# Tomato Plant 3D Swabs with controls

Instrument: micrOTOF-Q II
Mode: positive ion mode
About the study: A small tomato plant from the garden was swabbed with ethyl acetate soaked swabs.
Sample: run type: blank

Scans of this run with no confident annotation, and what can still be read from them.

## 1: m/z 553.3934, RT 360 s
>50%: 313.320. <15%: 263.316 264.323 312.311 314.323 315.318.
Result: Best ion formula, uncertain: C30H58NaO5S+. This scan alone may not settle the call. Much of the strong signal is not assigned to this ion.

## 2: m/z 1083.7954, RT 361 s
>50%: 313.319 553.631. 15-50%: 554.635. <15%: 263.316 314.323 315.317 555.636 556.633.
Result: Best ion formula, uncertain: C60H116NaO10S2+. This ion alone may not settle the call. Much of the strong signal is not assigned to this ion.

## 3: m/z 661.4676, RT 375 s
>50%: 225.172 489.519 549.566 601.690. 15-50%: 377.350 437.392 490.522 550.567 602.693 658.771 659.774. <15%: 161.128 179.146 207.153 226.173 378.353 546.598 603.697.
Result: Best ion formula, uncertain: C37H66NaO8+. This scan alone may not settle the call.

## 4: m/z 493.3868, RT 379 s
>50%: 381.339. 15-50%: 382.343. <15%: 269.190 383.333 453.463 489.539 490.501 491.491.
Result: Likely formula C28H54O5 ([M+Na]+, ion C28H54NaO5+). This scan alone may not settle the call.
Possible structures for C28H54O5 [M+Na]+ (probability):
2-ethylhexyl 6-[6-(2-ethylhexoxy)-6-oxohexoxy]hexanoate, CCCCC(CC)COC(=O)CCCCCOCCCCCC(=O)OCC(CC)CCCC (15%)
something else (85%)

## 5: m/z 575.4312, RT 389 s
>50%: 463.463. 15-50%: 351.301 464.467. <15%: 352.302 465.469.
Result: Best ion formula, uncertain: C33H60NaO6+. This scan alone may not settle the call.

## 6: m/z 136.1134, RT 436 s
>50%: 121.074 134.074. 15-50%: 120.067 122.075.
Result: Best ion formula, uncertain: C9H14N+. This scan alone may not settle the call.

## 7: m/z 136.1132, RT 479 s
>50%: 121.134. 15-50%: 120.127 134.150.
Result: Best ion formula, uncertain: C9H14N+. This scan alone may not settle the call.

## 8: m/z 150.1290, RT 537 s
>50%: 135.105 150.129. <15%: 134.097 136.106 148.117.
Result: Best ion formula, uncertain: C10H16N+. This scan alone may not settle the call.
Peaks:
134.097 = C9H12N+ (CH4 lost)
150.129 = precursor
